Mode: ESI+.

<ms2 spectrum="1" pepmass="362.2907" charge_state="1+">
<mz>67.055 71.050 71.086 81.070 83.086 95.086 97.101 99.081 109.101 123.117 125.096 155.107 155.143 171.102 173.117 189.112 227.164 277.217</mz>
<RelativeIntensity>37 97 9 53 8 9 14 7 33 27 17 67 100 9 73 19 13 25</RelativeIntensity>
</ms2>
A weak lead: FA 19:1;O3, C19H36O5, [M+NH4]+. RT 614 s.
Annotated peaks: 67.055 = C5H7+ | 71.050 = C4H7O+ | 71.086 = C5H11+ | 81.070 = C6H9+ | 83.086 = C6H11+ | 95.086 = C7H11+ | 97.101 = C7H13+ | 99.081 = C6H11O+ | 109.101 = C8H13+ | 123.117 = C9H15+ | 125.096 = C8H13O+ | 155.107 = C9H15O2+ | 155.143 = C10H19O+ | 171.102 = C9H15O3+ loss of C10H25NO2 | 173.117 = C9H17O3+ loss of C10H23NO2 | 189.112 = C9H17O4+ loss of C10H23NO | 277.217 = C18H29O2+ loss of CH11NO3

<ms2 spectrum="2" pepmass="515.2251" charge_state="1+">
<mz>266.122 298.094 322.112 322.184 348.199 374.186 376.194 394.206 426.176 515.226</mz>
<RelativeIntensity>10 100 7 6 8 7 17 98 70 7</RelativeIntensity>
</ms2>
Tentative formulas, best first: C24H39N2O6S2+ (score 0.12, explains 100%). RT 566 s.

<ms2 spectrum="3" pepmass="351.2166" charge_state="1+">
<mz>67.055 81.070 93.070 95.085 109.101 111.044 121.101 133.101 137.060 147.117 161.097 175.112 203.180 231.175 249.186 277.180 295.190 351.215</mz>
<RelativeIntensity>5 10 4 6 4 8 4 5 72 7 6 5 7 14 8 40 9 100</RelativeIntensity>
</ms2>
Tentative formulas, best first: C20H31O5+ (score 0.87, explains 97%). Under C20H31O5+: peaks explained: 295.190 C17H27O4+, 277.180 C17H25O3+, 249.186 C16H25O2+, 231.175 C16H23O+, 203.180 C15H23+, 175.112 C12H15O+, 161.097 C11H13O+, 147.117 C11H15+, 137.060 C8H9O2+, 133.101 C10H13+, 121.101 C9H13+, 111.044 C6H7O2+, 109.101 C8H13+, 95.085 C7H11+, 93.070 C7H9+, 81.070 C6H9+, 67.055 C5H7+. RT 589 s.

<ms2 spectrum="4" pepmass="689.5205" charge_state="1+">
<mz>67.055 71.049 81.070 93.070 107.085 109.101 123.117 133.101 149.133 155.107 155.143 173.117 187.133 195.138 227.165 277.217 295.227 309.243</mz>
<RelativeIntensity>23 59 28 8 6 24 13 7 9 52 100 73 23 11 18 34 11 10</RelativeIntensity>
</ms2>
Best ion formula, uncertain: C38H73O10+. RT 632 s.
Annotated peaks: 67.055 = C5H7+ | 71.049 = C4H7O+ | 81.070 = C6H9+ | 93.070 = C7H9+ | 107.085 = C8H11+ | 109.101 = C8H13+ | 123.117 = C9H15+ | 133.101 = C10H13+ | 149.133 = C11H17+ | 155.107 = C9H15O2+ | 155.143 = C10H19O+ | 173.117 = C9H17O3+ | 187.133 = C10H19O3+ | 195.138 = C12H19O2+ | 227.165 = C13H23O3+ | 277.217 = C18H29O2+ | 295.227 = C18H31O3+ | 309.243 = C19H33O3+

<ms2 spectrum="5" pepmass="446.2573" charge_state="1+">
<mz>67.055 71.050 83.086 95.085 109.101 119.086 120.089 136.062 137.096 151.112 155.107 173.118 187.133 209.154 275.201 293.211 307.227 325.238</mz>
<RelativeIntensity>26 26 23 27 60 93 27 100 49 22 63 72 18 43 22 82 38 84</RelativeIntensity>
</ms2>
Best ion formula, uncertain: C22H40NO6S+. This scan alone may not settle the call. RT 568 s.
Annotated peaks: 67.055 = C5H7+ | 71.050 = C4H7O+ | 83.086 = C6H11+ | 95.085 = C7H11+ | 109.101 = C8H13+ | 119.086 = C9H11+ | 137.096 = C9H13O+ | 151.112 = C10H15O+ | 155.107 = C9H15O2+ | 173.118 = C9H17O3+ | 187.133 = C10H19O3+ | 209.154 = C13H21O2+ | 275.201 = C18H27O2+ loss of C4H13NO4S | 293.211 = C18H29O3+ loss of C4H11NO3S | 307.227 = C19H31O3+ loss of C3H9NO3S | 325.238 = C19H33O4+ loss of C3H7NO2S

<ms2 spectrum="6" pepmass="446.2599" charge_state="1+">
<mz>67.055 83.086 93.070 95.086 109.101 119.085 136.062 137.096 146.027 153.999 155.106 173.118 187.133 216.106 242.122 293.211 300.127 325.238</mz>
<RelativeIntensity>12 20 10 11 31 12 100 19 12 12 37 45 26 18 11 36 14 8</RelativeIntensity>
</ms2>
Small ions: 173.118 C9H17O3+, 137.096 C9H13O+, 136.062 C5H6N5+, 119.085 C9H11+, 109.101 C8H13+, 95.086 C7H11+, 93.070 C7H9+, 83.086 C6H11+, 67.055 C5H7+. RT 558 s.

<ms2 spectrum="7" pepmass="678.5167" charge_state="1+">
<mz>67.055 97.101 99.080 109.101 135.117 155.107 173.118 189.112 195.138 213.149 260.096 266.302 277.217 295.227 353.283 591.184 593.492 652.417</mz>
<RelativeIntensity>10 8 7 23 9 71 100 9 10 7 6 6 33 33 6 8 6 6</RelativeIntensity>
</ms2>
Best ion formula, uncertain: C36H72NO10+. RT 553 s.
Annotated peaks: 67.055 = C5H7+ | 97.101 = C7H13+ | 99.080 = C6H11O+ | 109.101 = C8H13+ | 135.117 = C10H15+ | 155.107 = C9H15O2+ | 173.118 = C9H17O3+ | 189.112 = C9H17O4+ | 195.138 = C12H19O2+ | 213.149 = C12H21O3+ | 277.217 = C18H29O2+ | 295.227 = C18H31O3+ | 353.283 = C25H37O+

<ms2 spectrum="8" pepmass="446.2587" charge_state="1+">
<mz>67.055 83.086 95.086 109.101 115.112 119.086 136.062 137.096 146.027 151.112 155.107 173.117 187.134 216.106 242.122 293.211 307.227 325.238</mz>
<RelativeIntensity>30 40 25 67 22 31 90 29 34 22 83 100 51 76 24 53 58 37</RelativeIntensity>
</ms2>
Best ion formula, uncertain: C22H40NO6S+. This scan alone may not settle the call. RT 563 s.
Annotated peaks: 67.055 = C5H7+ | 83.086 = C6H11+ | 95.086 = C7H11+ | 109.101 = C8H13+ | 115.112 = C7H15O+ | 119.086 = C9H11+ | 137.096 = C9H13O+ | 146.027 = C5H8NO2S+ | 151.112 = C10H15O+ | 155.107 = C9H15O2+ | 173.117 = C9H17O3+ | 187.134 = C10H19O3+ | 216.106 = C10H18NO2S+ | 242.122 = C12H20NO2S+ | 293.211 = C18H29O3+ loss of C4H11NO3S | 307.227 = C19H31O3+ loss of C3H9NO3S | 325.238 = C19H33O4+ loss of C3H7NO2S

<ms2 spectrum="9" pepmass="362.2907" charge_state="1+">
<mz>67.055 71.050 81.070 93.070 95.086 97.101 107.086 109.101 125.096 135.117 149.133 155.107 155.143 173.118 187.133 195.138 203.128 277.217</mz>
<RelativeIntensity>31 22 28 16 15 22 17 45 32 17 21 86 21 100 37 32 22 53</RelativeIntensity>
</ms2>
A weak lead: FA 19:1;O3, C19H36O5, [M+NH4]+. RT 636 s.
Annotated peaks: 67.055 = C5H7+ | 71.050 = C4H7O+ | 81.070 = C6H9+ | 93.070 = C7H9+ | 95.086 = C7H11+ | 97.101 = C7H13+ | 107.086 = C8H11+ | 109.101 = C8H13+ | 125.096 = C8H13O+ | 135.117 = C10H15+ | 149.133 = C11H17+ | 155.107 = C9H15O2+ | 155.143 = C10H19O+ | 173.118 = C9H17O3+ loss of C10H23NO2 | 187.133 = C10H19O3+ loss of C9H21NO2 | 195.138 = C12H19O2+ loss of C7H21NO3 | 203.128 = C10H19O4+ loss of C9H21NO | 277.217 = C18H29O2+ loss of CH11NO3

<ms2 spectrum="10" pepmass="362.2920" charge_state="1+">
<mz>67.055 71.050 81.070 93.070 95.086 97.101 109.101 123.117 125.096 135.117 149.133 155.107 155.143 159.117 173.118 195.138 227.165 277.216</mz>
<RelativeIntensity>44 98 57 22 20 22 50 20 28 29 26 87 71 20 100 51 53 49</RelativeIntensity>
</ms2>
A weak lead: FA 19:1;O3, C19H36O5, [M+NH4]+. RT 620 s.
Annotated peaks: 67.055 = C5H7+ | 71.050 = C4H7O+ | 81.070 = C6H9+ | 93.070 = C7H9+ | 95.086 = C7H11+ | 97.101 = C7H13+ | 109.101 = C8H13+ | 123.117 = C9H15+ | 125.096 = C8H13O+ | 135.117 = C10H15+ | 149.133 = C11H17+ | 155.107 = C9H15O2+ | 155.143 = C10H19O+ | 159.117 = C12H15+ | 173.118 = C9H17O3+ loss of C10H23NO2 | 195.138 = C12H19O2+ loss of C7H21NO3 | 277.216 = C18H29O2+ loss of CH11NO3

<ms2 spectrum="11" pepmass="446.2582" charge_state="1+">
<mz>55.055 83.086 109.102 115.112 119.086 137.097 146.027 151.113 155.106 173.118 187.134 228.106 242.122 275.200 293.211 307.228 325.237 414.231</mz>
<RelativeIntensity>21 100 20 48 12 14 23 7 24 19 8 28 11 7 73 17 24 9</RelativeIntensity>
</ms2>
Best ion formula, uncertain: C22H40NO6S+. This scan alone may not settle the call. RT 574 s.
Annotated peaks: 55.055 = C4H7+ | 83.086 = C6H11+ | 109.102 = C8H13+ | 115.112 = C7H15O+ | 119.086 = C9H11+ | 137.097 = C9H13O+ | 146.027 = C5H8NO2S+ | 155.106 = C9H15O2+ | 173.118 = C9H17O3+ | 187.134 = C10H19O3+ | 228.106 = C11H18NO2S+ | 242.122 = C12H20NO2S+ | 275.200 = C18H27O2+ loss of C4H13NO4S | 293.211 = C18H29O3+ loss of C4H11NO3S | 325.237 = C19H33O4+ loss of C3H7NO2S | 414.231 = C21H36NO5S+ loss of CH4O

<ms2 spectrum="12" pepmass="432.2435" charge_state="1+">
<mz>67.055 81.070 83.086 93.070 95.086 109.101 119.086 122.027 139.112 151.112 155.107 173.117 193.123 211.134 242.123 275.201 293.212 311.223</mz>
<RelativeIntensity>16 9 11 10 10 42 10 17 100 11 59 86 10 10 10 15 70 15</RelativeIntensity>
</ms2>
Small ions: 173.117 C9H17O3+, 155.107 C9H15O2+, 151.112 C10H15O+, 139.112 C9H15O+, 119.086 C9H11+, 109.101 C8H13+, 95.086 C7H11+, 93.070 C7H9+, 83.086 C6H11+, 81.070 C6H9+, 67.055 C5H7+. RT 553 s.

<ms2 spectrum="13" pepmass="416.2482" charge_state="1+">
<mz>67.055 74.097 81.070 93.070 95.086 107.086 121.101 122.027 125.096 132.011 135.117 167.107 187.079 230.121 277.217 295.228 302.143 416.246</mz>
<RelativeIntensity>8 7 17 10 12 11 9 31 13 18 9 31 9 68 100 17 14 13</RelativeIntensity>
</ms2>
C21H38NO5S+; most likely C21H37NO5S as [M+H]+. No structure assigned. RT 552 s.
Candidates for C21H37NO5S [M+H]+, with the chance of each: CCCCCC=CC(CC(=O)CCCCCCCC(=O)O)SCC(N)C(=O)O (in silico): 0.07 | CCCCCC=CCC(O)C(CC=CCCCCC(=O)O)SCC(N)C(=O)O (in silico): 0.03 | none of these: 0.90
Annotated peaks: 67.055 = C5H7+ | 74.097 = C4H12N+ | 81.070 = C6H9+ | 93.070 = C7H9+ | 95.086 = C7H11+ | 107.086 = C8H11+ | 121.101 = C9H13+ | 122.027 = C3H8NO2S+ | 125.096 = C8H13O+ | 132.011 = C4H6NO2S+ | 135.117 = C10H15+ | 167.107 = C10H15O2+ | 187.079 = C9H15O2S+ | 230.121 = C11H20NO2S+ loss of C10H18O3 | 277.217 = C18H29O2+ loss of C3H9NO3S | 295.228 = C18H31O3+ loss of C3H7NO2S | 302.143 = C14H24NO4S+ loss of C7H14O | 416.246 = precursor

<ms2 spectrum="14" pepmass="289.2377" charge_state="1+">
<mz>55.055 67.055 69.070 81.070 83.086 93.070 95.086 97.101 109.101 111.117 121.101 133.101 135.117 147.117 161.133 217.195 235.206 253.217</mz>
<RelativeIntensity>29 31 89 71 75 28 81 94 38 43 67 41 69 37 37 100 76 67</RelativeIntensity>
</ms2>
C16H33O4+; most likely C16H32O4 as [M+H]+. No structure assigned. Class: Fatty Acyls. RT 566 s.
Candidates for C16H32O4 [M+H]+, with the chance of each: 10,16-dihydroxyhexadecanoic acid, O=C(O)CCCCCCCCC(O)CCCCCCO: 0.13 | 9,16-dihydroxy-palmitic acid, O=C(O)CCCCCCCC(O)CCCCCCCO: 0.05 | 11,16-dihydroxyhexadecanoic acid, O=C(O)CCCCCCCCCC(O)CCCCCO: 0.03 | none of these: 0.79
Annotated peaks: 55.055 = C4H7+ | 67.055 = C5H7+ | 69.070 = C5H9+ | 81.070 = C6H9+ | 83.086 = C6H11+ | 93.070 = C7H9+ loss of C9H24O4 | 95.086 = C7H11+ loss of C9H22O4 | 97.101 = C7H13+ loss of C9H20O4 | 109.101 = C8H13+ loss of C8H20O4 | 111.117 = C8H15+ loss of C8H18O4 | 121.101 = C9H13+ loss of C7H20O4 | 133.101 = C10H13+ loss of C6H20O4 | 135.117 = C10H15+ loss of C6H18O4 | 147.117 = C11H15+ loss of C5H18O4 | 217.195 = C16H25+ loss of H8O4 | 235.206 = C16H27O+ loss of 3 H2O | 253.217 = C16H29O2+ loss of 2 H2O

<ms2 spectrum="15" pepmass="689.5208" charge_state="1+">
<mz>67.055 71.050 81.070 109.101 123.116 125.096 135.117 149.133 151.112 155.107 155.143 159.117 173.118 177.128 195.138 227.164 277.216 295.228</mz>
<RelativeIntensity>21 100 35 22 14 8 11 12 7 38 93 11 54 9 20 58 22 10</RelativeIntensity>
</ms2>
Best ion formula, uncertain: C38H73O10+. RT 615 s.
Annotated peaks: 67.055 = C5H7+ | 71.050 = C4H7O+ | 81.070 = C6H9+ | 109.101 = C8H13+ | 123.116 = C9H15+ | 125.096 = C8H13O+ | 135.117 = C10H15+ | 149.133 = C11H17+ | 151.112 = C10H15O+ | 155.107 = C9H15O2+ | 155.143 = C10H19O+ | 159.117 = C12H15+ | 173.118 = C9H17O3+ | 177.128 = C12H17O+ | 195.138 = C12H19O2+ | 227.164 = C13H23O3+ | 277.216 = C18H29O2+ | 295.228 = C18H31O3+

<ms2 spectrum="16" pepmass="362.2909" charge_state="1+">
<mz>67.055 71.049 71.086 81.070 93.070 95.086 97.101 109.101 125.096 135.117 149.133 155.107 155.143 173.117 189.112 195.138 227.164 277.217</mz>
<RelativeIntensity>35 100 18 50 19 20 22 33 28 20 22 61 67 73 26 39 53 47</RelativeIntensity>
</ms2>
A weak lead: FA 19:1;O3, C19H36O5, [M+NH4]+. RT 625 s.
Annotated peaks: 67.055 = C5H7+ | 71.049 = C4H7O+ | 71.086 = C5H11+ | 81.070 = C6H9+ | 93.070 = C7H9+ | 95.086 = C7H11+ | 97.101 = C7H13+ | 109.101 = C8H13+ | 125.096 = C8H13O+ | 135.117 = C10H15+ | 149.133 = C11H17+ | 155.107 = C9H15O2+ | 155.143 = C10H19O+ | 173.117 = C9H17O3+ loss of C10H23NO2 | 189.112 = C9H17O4+ loss of C10H23NO | 195.138 = C12H19O2+ loss of C7H21NO3 | 277.217 = C18H29O2+ loss of CH11NO3

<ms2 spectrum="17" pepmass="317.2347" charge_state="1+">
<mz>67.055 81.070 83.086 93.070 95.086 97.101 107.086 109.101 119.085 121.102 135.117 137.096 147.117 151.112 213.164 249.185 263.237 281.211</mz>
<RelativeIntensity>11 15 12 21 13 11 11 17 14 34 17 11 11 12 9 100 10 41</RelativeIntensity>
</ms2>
Small ions: 109.101 C8H13+, 107.086 C8H11+, 97.101 C7H13+, 95.086 C7H11+, 93.070 C7H9+, 83.086 C6H11+, 81.070 C6H9+, 67.055 C5H7+. RT 649 s.

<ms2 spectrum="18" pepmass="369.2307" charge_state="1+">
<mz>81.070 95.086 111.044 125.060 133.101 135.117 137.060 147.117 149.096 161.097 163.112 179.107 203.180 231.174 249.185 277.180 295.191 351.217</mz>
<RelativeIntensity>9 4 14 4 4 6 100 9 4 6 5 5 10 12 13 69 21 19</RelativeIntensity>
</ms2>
Tentative formulas, best first: C19H34N2O3P+ (score 0.19, explains 87%). Small ions: 147.117 C11H15+, 135.117 C10H15+, 111.044 C6H7O2+, 81.070 C6H9+. RT 583 s.

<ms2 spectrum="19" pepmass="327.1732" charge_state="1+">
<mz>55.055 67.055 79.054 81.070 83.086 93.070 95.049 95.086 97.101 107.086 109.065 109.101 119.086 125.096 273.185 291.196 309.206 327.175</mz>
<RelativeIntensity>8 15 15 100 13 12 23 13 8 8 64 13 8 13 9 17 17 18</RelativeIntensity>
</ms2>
Tentative formulas, best first: C17H28O4P+ (score 0.08, explains 86%). Mass differences fit HCl to 291.196. Small ions: 125.096 C8H13O+, 119.086 C9H11+, 109.101 C8H13+, 109.065 C7H9O+, 107.086 C8H11+, 97.101 C7H13+, 95.086 C7H11+, 95.049 C6H7O+, 93.070 C7H9+, 83.086 C6H11+, 81.070 C6H9+, 79.054 C6H7+, 67.055 C5H7+, 55.055 C4H7+. RT 612 s.

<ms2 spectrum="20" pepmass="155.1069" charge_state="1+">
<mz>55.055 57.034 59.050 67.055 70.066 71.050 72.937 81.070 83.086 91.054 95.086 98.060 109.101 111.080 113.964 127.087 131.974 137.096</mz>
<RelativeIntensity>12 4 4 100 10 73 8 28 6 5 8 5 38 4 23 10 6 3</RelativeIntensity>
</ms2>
Mass differences fit CH2O2 to 109.101. Small ions: 127.087 C6H11N2O+, 109.101 C8H13+, 98.060 C5H8NO+, 95.086 C7H11+, 83.086 C6H11+, 81.070 C6H9+, 71.050 C4H7O+, 67.055 C5H7+, 55.055 C4H7+. RT 610 s.

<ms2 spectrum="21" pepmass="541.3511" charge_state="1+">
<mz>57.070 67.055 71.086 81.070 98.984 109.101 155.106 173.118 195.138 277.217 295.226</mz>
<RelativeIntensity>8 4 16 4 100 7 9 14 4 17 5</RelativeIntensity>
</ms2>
Tentative formulas, best first: C26H54O9P+ (score 0.52, explains 96%); C31H50NaO6+ (score 0.11, explains 100%). If right, neutral C26H53O9P, [M+H]+. Under C26H54O9P+: main product ions: 277.217 C18H29O2+, 173.118 C9H17O3+, 155.106 C9H15O2+, 109.101 C8H13+, 98.984 H4O4P+, 71.086 C5H11+, 57.070 C4H9+. RT 552 s.

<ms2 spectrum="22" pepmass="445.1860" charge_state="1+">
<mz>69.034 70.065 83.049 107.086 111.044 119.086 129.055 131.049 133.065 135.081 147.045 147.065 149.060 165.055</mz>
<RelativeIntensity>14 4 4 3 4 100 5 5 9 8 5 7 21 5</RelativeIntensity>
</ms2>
C24H29O8+; most likely C24H28O8 as [M+H]+. No structure assigned. RT 588 s.
Annotated peaks: 69.034 = C4H5O+ | 119.086 = C9H11+ | 129.055 = C6H9O3+ | 131.049 = C9H7O+ | 133.065 = C9H9O+ | 135.081 = C9H11O+ | 147.045 = C9H7O2+ | 147.065 = C6H11O4+ | 149.060 = C9H9O2+ | 165.055 = C9H9O3+

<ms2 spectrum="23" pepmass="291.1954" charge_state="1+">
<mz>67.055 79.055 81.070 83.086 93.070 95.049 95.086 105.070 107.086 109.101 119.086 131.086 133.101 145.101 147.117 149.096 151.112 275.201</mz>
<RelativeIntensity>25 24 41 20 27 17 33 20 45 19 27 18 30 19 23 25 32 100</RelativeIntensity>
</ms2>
The ion is C18H27O3+. RT 581 s.
Annotated peaks: 67.055 = C5H7+ | 79.055 = C6H7+ | 81.070 = C6H9+ | 83.086 = C6H11+ | 93.070 = C7H9+ loss of C11H18O3 | 95.049 = C6H7O+ loss of C12H20O2 | 95.086 = C7H11+ loss of C11H16O3 | 105.070 = C8H9+ loss of C10H18O3 | 107.086 = C8H11+ loss of C10H16O3 | 109.101 = C8H13+ loss of C10H14O3 | 119.086 = C9H11+ loss of C9H16O3 | 131.086 = C10H11+ loss of C8H16O3 | 133.101 = C10H13+ loss of C8H14O3 | 145.101 = C11H13+ loss of C7H14O3 | 147.117 = C11H15+ loss of C7H12O3 | 149.096 = C10H13O+ loss of C8H14O2 | 151.112 = C10H15O+ loss of C8H12O2

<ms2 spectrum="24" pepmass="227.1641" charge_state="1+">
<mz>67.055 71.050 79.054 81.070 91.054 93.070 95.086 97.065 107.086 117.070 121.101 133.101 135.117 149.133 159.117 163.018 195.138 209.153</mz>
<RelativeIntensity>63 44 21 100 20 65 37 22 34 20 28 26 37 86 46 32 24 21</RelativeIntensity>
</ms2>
Mass differences fit H2O to 209.153, CH4O to 195.138. Small ions: 149.133 C11H17+, 135.117 C10H15+, 121.101 C9H13+, 107.086 C8H11+, 97.065 C6H9O+, 95.086 C7H11+, 93.070 C7H9+, 81.070 C6H9+, 79.054 C6H7+, 71.050 C4H7O+, 67.055 C5H7+. RT 637 s.

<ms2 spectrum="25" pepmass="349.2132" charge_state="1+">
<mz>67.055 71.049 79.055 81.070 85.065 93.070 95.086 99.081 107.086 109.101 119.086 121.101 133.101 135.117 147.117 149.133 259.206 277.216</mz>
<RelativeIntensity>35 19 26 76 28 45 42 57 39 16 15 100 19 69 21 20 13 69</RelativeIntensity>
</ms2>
Tentative formulas, best first: C19H29N2O4+ (score 0.70, explains 100%); C22H30NaO2+ (score 0.11, explains 100%). If right, neutral C19H28N2O4, [M+H]+. Under C19H29N2O4+: fragments: 277.216 C18H29O2+, 259.206 C18H27O+, 149.133 C11H17+, 147.117 C11H15+, 135.117 C10H15+, 133.101 C10H13+, 121.101 C9H13+, 119.086 C9H11+, 109.101 C8H13+, 107.086 C8H11+, 99.081 C6H11O+, 95.086 C7H11+, 93.070 C7H9+, 85.065 C5H9O+, 81.070 C6H9+, 79.055 C6H7+, 71.049 C4H7O+, 67.055 C5H7+. RT 632 s.

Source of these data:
Source given for the study: 818|Bacteroides thetaiotaomicron
Instrument: Q Exactive
Sample: treatment: Pickles extract; extract: C18 SPE, methanol-water (1:1); medium: PSB; method: C18 reverse phase, positive mode, Q Exactive; time: 72 h
Dataset: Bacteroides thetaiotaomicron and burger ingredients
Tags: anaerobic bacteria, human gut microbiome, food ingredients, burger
